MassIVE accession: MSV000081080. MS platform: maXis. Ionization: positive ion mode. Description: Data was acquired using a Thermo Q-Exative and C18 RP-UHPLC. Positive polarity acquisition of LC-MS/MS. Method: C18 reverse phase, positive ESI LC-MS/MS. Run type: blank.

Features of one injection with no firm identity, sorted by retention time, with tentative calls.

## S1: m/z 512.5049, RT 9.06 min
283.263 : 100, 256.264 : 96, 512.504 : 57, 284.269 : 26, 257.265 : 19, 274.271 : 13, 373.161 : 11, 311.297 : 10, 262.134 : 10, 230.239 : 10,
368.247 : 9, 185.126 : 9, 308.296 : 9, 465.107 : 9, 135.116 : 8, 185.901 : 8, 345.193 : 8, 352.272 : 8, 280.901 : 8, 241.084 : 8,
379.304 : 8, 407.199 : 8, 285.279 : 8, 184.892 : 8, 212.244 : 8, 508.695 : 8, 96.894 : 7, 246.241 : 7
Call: Ion formula probably C32H66NO3+.
Peak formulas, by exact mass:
  135.116 C10H15+
  246.241 C14H32NO2+
  256.264 C16H34NO+
  283.263 C18H35O2+
  285.279 C18H37O2+
  512.504 C32H66NO3+ (precursor)

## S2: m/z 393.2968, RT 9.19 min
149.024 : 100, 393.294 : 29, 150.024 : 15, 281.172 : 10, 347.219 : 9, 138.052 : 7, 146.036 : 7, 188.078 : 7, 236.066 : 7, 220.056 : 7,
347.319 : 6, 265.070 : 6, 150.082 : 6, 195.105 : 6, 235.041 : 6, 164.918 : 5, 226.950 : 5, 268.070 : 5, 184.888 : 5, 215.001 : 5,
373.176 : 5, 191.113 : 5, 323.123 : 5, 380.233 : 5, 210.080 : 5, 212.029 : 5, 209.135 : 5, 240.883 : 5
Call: Ion formula probably C22H42NaO4+. The call may need more than this one scan.

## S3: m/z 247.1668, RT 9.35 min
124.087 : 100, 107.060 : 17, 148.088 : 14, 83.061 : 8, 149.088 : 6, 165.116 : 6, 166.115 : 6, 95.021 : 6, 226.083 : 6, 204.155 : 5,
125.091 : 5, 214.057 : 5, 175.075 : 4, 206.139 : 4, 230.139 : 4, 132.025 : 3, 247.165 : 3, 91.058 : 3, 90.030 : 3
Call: The ion is C12H19N6+. This scan alone may not settle the call.
Peak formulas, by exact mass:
  83.061 C4H7N2+
  107.060 C6H7N2+
  124.087 C6H10N3+
  148.088 C8H10N3+ (loss of C4H9N3)
  206.139 C10H16N5+ (loss of C2H3N)
  247.165 C12H19N6+ (precursor)

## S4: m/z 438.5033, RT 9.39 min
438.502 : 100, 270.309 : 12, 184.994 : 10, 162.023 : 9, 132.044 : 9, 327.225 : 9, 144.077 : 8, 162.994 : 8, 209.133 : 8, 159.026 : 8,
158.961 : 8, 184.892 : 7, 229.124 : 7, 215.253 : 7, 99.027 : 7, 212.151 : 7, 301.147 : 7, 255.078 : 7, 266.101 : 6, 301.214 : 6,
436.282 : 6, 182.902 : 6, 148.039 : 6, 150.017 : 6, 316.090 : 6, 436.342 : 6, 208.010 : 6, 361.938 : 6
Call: Ion formula probably C30H64N+. This scan alone may not settle the call.

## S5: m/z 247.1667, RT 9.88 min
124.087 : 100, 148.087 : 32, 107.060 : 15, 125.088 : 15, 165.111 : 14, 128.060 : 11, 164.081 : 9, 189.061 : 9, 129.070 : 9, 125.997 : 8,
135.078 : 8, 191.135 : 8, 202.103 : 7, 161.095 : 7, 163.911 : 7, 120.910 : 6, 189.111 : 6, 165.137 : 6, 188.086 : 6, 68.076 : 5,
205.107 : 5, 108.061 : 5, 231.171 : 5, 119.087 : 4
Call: The ion is C12H19N6+. This scan alone may not settle the call.
Peak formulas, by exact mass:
  107.060 C6H7N2+
  124.087 C6H10N3+
  148.087 C8H10N3+ (loss of C4H9N3)
  165.137 C10H17N2+ (loss of C2H2N4)

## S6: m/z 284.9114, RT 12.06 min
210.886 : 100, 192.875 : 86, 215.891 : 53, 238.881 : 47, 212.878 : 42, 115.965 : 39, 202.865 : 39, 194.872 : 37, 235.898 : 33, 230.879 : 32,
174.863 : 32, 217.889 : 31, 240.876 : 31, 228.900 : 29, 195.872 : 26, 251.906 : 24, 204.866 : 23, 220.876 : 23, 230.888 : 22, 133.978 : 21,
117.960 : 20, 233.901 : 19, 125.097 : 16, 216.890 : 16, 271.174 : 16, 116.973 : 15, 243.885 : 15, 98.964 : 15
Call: Reads as inorganic or metal-containing ion. This scan alone may not settle the call.

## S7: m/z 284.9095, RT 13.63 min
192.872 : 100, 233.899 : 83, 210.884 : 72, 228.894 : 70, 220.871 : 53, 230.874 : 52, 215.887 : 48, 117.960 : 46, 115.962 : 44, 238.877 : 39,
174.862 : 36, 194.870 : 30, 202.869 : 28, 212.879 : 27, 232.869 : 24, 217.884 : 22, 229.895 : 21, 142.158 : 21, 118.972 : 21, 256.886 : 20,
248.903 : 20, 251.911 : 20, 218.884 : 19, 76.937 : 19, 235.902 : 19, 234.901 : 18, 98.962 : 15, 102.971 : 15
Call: Reads as inorganic or metal-containing ion.

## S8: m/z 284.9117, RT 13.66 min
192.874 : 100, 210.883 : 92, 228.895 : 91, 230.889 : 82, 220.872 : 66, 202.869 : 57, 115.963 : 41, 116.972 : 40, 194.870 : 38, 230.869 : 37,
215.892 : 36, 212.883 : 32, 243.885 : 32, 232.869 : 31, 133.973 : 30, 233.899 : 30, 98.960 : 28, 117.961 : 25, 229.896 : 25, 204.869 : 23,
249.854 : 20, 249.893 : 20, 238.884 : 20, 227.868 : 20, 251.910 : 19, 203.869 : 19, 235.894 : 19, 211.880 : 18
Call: Reads as inorganic or metal-containing ion.

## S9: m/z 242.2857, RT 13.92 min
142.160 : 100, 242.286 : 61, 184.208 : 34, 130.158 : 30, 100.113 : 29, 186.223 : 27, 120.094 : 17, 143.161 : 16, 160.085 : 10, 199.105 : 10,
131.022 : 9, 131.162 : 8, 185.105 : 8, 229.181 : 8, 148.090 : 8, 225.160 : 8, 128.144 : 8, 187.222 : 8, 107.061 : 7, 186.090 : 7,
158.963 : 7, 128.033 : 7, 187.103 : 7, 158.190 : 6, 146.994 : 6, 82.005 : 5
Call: The ion is C16H36N+. This scan alone may not settle the call.
Peak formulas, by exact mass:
  100.113 C6H14N+
  128.144 C8H18N+
  130.158 C8H20N+
  142.160 C9H20N+
  158.190 C10H24N+ (loss of C6H12)
  186.223 C12H28N+ (loss of C4H8)
  242.286 C16H36N+ (precursor)

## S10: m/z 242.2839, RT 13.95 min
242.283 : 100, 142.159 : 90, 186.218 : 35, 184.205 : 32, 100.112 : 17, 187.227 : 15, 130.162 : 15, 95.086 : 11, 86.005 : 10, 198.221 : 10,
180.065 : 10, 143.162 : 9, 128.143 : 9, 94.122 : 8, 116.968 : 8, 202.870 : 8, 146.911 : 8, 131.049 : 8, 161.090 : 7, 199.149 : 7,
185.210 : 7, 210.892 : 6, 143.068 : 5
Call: The ion is C16H36N+. Class: Organonitrogen compounds. This scan alone may not settle the call.
Peak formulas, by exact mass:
  100.112 C6H14N+
  128.143 C8H18N+
  142.159 C9H20N+
  184.205 C12H26N+ (loss of C4H10)
  198.221 C13H28N+ (loss of C3H8)
  242.283 C16H36N+ (precursor)
